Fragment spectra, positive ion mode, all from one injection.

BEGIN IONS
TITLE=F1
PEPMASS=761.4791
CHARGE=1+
91.058 29
91.923 68
107.086 27
116.062 28
125.097 40
149.096 43 C10H13O+
237.110 121 C11H18NaO4+
282.054 33
468.931 28
499.300 56
549.437 41 C30H61O8+
687.464 81
701.453 231
719.458 113
731.460 680
745.450 999 C40H66NaO11+ (CH4 lost)
END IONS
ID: Ion formula probably C41H70NaO11+. This scan alone may not settle the call. Confidence 0.68. RT 905 s.

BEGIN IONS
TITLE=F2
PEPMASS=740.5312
81.070 166 C6H9+
93.070 219 C7H9+
95.086 323 C7H11+
97.065 141 C6H9O+
107.086 522 C8H11+
109.065 171 C7H9O+
109.101 999 C8H13+
111.081 310 C7H11O+
119.086 160 C9H11+
121.101 158 C9H13+
123.081 407 C8H11O+
125.096 399 C8H13O+
127.112 323 C8H15O+
133.101 266 C10H13+
135.080 227 C9H11O+
137.096 204 C9H13O+
139.075 458 C8H11O2+
139.112 118 C9H15O+
141.091 168 C8H13O2+
149.096 172 C10H13O+
151.112 154 C10H15O+
153.091 702 C9H13O2+
159.117 132 C12H15+
165.091 297 C10H13O2+
171.101 235 C9H15O3+
177.127 118 C12H17O+
207.174 130 C14H23O+
251.164 123 C15H23O3+
263.164 553 C16H23O3+
445.336 126
459.309 127
515.336 116
641.441 251 C39H61O7+ (C2H13NO3 lost)
655.419 236
659.452 358 C39H63O8+ (C2H11NO2 lost)
673.430 198
END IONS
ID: Likely formula C41H70O10 ([M+NH4]+, ion C41H74NO10+). Confidence 0.80. RT 913 s.

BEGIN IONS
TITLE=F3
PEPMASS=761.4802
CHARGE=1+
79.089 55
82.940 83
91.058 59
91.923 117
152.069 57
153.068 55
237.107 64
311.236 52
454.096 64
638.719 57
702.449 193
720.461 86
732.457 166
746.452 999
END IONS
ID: Composition C41H70NaO11+; not identified further. This scan alone may not settle the call. RT 903 s.

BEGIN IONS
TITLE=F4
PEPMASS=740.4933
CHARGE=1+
81.070 177 C6H9+
93.070 231 C7H9+
95.086 305 C7H11+
97.065 152 C6H9O+
107.086 546 C8H11+
109.065 158 C7H9O+
109.101 999 C8H13+
111.081 299 C7H11O+
119.086 158 C9H11+
121.101 182 C9H13+
123.081 410 C8H11O+
125.096 397 C8H13O+
127.112 338 C8H15O+
133.101 293 C10H13+
135.080 245 C9H11O+
135.117 114 C10H15+
137.096 211 C9H13O+
139.075 458 C8H11O2+
139.112 112 C9H15O+
141.091 167 C8H13O2+
149.096 174 C10H13O+
151.112 144 C10H15O+
153.091 692 C9H13O2+
159.117 147 C12H15+
165.091 297 C10H13O2+
171.102 239 C9H15O3+
207.174 116 C14H23O+
251.164 123 C15H23O3+
263.164 544 C16H23O3+
405.263 122 C24H37O5+
445.335 118
459.309 137
641.440 222 C39H61O7+ (CH9NO4 lost)
655.419 201
659.451 295 C39H63O8+ (CH7NO3 lost)
673.431 177 C39H61O9+ (CH9NO2 lost)
END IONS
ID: Likely formula C40H66O11 ([M+NH4]+, ion C40H70NO11+). Confidence 0.86. RT 906 s.

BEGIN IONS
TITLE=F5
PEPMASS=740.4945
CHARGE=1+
81.070 182 C6H9+
93.070 241 C7H9+
95.086 383 C7H11+
97.065 191 C6H9O+
107.086 619 C8H11+
109.065 178 C7H9O+
109.101 999 C8H13+
111.081 396 C7H11O+
119.086 182 C9H11+
121.101 212 C9H13+
123.081 474 C8H11O+
125.096 468 C8H13O+
127.112 329 C8H15O+
133.101 289 C10H13+
135.080 251 C9H11O+
135.117 132 C10H15+
137.096 277 C9H13O+
139.075 614 C8H11O2+
139.112 148 C9H15O+
141.091 208 C8H13O2+
149.096 187 C10H13O+
151.112 183 C10H15O+
153.091 792 C9H13O2+
159.117 155 C12H15+
165.091 354 C10H13O2+
171.102 279 C9H15O3+
177.127 129 C12H17O+
207.174 124 C14H23O+
251.164 153 C15H23O3+
263.164 678 C16H23O3+
405.263 123
459.309 165
641.441 193 C39H61O7+ (CH9NO4 lost)
655.420 256 C39H59O8+ (CH11NO3 lost)
659.452 268 C39H63O8+ (CH7NO3 lost)
673.431 234 C39H61O9+ (CH9NO2 lost)
END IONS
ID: Likely formula C40H66O11 ([M+NH4]+, ion C40H70NO11+). Confidence 0.87. RT 906 s.

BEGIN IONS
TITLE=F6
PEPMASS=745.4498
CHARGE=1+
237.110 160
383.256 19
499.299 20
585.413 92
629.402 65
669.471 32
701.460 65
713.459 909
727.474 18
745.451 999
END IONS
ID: Composition C40H66NaO11+; not identified further. This ion alone may not settle the call. RT 906 s.

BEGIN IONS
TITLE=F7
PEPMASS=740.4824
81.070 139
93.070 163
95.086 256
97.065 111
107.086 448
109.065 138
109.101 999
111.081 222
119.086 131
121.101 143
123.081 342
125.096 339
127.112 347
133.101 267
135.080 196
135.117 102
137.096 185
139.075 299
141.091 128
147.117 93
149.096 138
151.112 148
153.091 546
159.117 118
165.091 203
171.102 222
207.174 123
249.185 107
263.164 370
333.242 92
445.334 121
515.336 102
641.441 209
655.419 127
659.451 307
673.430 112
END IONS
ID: Low-mass fragments fit 171.102 C9H15O3+, 159.117 C12H15+, 151.112 C10H15O+, 149.096 C10H13O+, 147.117 C11H15+, 141.091 C8H13O2+, 137.096 C9H13O+, 135.117 C10H15+, 135.080 C9H11O+, 133.101 C10H13+, 127.112 C8H15O+, 125.096 C8H13O+, 123.081 C8H11O+, 121.101 C9H13+, 119.086 C9H11+, 111.081 C7H11O+, 109.101 C8H13+, 109.065 C7H9O+, 107.086 C8H11+, 97.065 C6H9O+, 95.086 C7H11+, 93.070 C7H9+, 81.070 C6H9+. RT 912 s.

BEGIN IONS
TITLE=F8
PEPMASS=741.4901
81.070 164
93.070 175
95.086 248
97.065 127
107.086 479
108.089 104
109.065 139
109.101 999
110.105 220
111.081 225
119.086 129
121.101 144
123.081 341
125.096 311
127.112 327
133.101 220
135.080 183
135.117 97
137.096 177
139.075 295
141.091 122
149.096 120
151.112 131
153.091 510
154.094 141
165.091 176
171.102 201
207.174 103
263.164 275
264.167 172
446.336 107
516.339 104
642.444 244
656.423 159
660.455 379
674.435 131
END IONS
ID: Low-mass fragments fit 171.102 C9H15O3+, 151.112 C10H15O+, 149.096 C10H13O+, 141.091 C8H13O2+, 137.096 C9H13O+, 135.117 C10H15+, 135.080 C9H11O+, 133.101 C10H13+, 127.112 C8H15O+, 125.096 C8H13O+, 123.081 C8H11O+, 121.101 C9H13+, 119.086 C9H11+, 111.081 C7H11O+, 109.101 C8H13+, 109.065 C7H9O+, 107.086 C8H11+, 97.065 C6H9O+, 95.086 C7H11+, 93.070 C7H9+, 81.070 C6H9+. Tentative formulas, best first: C39H69N2O11+, score 0.20. RT 908 s.

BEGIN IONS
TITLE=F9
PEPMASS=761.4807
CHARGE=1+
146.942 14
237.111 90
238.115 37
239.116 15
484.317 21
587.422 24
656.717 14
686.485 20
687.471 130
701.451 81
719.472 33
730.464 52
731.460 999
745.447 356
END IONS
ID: Composition C41H70NaO11+; not identified further. This scan alone may not settle the call. RT 913 s.

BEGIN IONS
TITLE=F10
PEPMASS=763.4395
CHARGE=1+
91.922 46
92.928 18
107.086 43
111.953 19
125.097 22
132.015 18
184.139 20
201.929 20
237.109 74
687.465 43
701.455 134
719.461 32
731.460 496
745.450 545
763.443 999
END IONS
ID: Ion formula probably C40H68KO11+. This ion alone may not settle the call. Some main peaks are unassigned, so the spectrum may be mixed. RT 905 s.

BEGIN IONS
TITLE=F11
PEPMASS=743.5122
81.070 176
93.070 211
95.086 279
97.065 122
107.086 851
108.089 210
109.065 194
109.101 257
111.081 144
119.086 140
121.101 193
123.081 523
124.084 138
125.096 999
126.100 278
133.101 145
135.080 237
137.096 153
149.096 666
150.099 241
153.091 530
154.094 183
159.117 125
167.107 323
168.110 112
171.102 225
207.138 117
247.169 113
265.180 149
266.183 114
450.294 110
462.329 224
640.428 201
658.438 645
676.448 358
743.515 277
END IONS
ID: Low-mass fragments fit 171.102 C9H15O3+, 159.117 C12H15+, 149.096 C10H13O+, 137.096 C9H13O+, 135.080 C9H11O+, 133.101 C10H13+, 125.096 C8H13O+, 123.081 C8H11O+, 121.101 C9H13+, 119.086 C9H11+, 111.081 C7H11O+, 109.101 C8H13+, 109.065 C7H9O+, 107.086 C8H11+, 97.065 C6H9O+, 95.086 C7H11+, 93.070 C7H9+, 81.070 C6H9+. Tentative formulas, best first: C43H72N2O6P+, score 0.11. RT 904 s.

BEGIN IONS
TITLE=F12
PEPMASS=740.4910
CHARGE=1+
81.070 178 C6H9+
93.070 254 C7H9+
95.086 427 C7H11+
97.065 197 C6H9O+
107.086 560 C8H11+
109.065 185 C7H9O+
109.101 621 C8H13+
111.081 456 C7H11O+
119.086 190 C9H11+
121.101 185 C9H13+
123.081 471 C8H11O+
125.096 407 C8H13O+
127.112 192 C8H15O+
133.101 232 C10H13+
135.080 257 C9H11O+
137.096 252 C9H13O+
139.075 814 C8H11O2+
139.112 166 C9H15O+
141.091 224 C8H13O2+
149.096 173 C10H13O+
153.091 859 C9H13O2+
159.117 149 C12H15+
165.091 472 C10H13O2+
171.102 279 C9H15O3+
177.127 128 C12H17O+
223.132 127 C13H19O3+
251.163 221
263.164 999 C16H23O3+
347.221 165
405.263 230 C24H37O5+
459.310 242
641.442 131 C39H61O7+ (CH9NO4 lost)
655.419 452 C39H59O8+ (CH11NO3 lost)
659.451 171 C39H63O8+ (CH7NO3 lost)
673.430 367 C39H61O9+ (CH9NO2 lost)
691.440 134
END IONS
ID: Likely formula C40H66O11 ([M+NH4]+, ion C40H70NO11+). Confidence 0.89. RT 904 s.

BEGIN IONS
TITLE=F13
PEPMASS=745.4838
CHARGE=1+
237.110 116 C11H18NaO4+
383.255 22
553.387 12
585.412 98 C34H58NaO6+
629.402 61 C35H58NaO8+
669.470 31
701.460 24
713.459 999 C40H66NaO9+ (CH4O lost)
727.474 12
END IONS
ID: Likely formula C41H70O10 ([M+Na]+, ion C41H70NaO10+). Confidence 0.77. RT 909 s.
Chance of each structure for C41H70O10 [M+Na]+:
  COC1CC(CC2CCC(C)C(C(C)C(=O)O)O2)OC2(OC(C)(C3CCC(C)(C4OC(C5OC(C)(OC)C(C)CC5C)CC4C)O3)CC2C)C1C (in silico) 9%
  Nigericin, (28S)-, COC1CC(CC2CCC(C)C(C(C)C(C)=O)O2)OC2(OC(C)(C3CCC(C)(C4OC(C5OC(O)(CO)C(C)CC5C)CC4C)O3)CC2C)C1C 7%
  Grisorixin methyl ester, COC(=O)C(C)C1OC(CC2CC(OC)C(C)C3(O2)OC(C)(C2CCC(C)(C4OC(C5OC(C)(O)C(C)CC5C)CC4C)O2)CC3C)CCC1C 5%
  COC1CC(CC(O)CCC(C)C=C(C)C(=O)O)OC2(OC(C)(C3CCC(C)(C4OC(C5OC(C)(OC)C(C)CC5C)CC4C)O3)CC2C)C1C (in silico) 3%
  not listed 76%

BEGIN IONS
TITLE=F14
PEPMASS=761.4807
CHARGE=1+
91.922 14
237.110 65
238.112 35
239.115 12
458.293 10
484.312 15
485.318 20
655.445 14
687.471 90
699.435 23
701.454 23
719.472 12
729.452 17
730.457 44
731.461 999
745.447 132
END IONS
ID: Composition C41H70NaO11+; not identified further. This scan alone may not settle the call. RT 910 s.

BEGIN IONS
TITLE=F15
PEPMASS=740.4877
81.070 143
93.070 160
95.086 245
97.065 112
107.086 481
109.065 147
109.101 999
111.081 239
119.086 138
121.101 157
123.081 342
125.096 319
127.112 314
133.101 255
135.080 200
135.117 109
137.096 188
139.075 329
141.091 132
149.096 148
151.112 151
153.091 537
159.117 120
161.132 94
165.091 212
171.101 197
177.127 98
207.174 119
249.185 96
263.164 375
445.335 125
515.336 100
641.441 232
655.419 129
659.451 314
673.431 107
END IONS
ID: Low-mass fragments fit 171.101 C9H15O3+, 161.132 C12H17+, 159.117 C12H15+, 151.112 C10H15O+, 149.096 C10H13O+, 141.091 C8H13O2+, 137.096 C9H13O+, 135.117 C10H15+, 135.080 C9H11O+, 133.101 C10H13+, 127.112 C8H15O+, 125.096 C8H13O+, 123.081 C8H11O+, 121.101 C9H13+, 119.086 C9H11+, 111.081 C7H11O+, 109.101 C8H13+, 109.065 C7H9O+, 107.086 C8H11+, 97.065 C6H9O+, 95.086 C7H11+, 93.070 C7H9+, 81.070 C6H9+. Tentative formulas, best first: C40H71NO9P+, score 0.24. RT 908 s.

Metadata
Acquired on: Q Exactive
Medium: modified MYM agar
Run type: medium control
Extract: ethyl acetate
Dataset: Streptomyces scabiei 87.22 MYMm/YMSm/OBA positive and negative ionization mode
Keywords: plant pathogen Streptomyces scabiei
Accession: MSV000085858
